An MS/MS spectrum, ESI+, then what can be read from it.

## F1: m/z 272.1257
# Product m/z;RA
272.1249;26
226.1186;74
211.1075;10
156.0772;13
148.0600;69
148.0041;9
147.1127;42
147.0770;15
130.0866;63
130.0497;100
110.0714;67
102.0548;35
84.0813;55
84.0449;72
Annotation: Low-mass fragments fit 156.0772 C6H10N3O2+, 147.1127 C6H15N2O2+, 147.0770 C5H11N2O3+, 130.0866 C6H12NO2+, 130.0497 C5H8NO3+, 110.0714 C5H8N3+, 102.0548 C4H8NO2+, 84.0813 C5H10N+, 84.0449 C4H6NO+. Commonly read as 110.0714 (histidine immonium), 84.0813 (lysine or pipecolate immonium), 84.0449 (glutamate or glutamine fragment), though other structures fit. RT 0.2 min.

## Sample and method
Source: Mus musculus
Acquired on: maXis
Preparation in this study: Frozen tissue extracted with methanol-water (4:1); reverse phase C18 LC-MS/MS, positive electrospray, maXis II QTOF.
Sample metadata: sex: female; medium: protein restricted; method: C18 reverse phase, ESI positive, maXis II; material: colon; latitude and longitude as deposited: 32.88 N, 117.23 W; treatment: gavage of labeled Leu-CA; extract: methanol-water (4:1)
Project: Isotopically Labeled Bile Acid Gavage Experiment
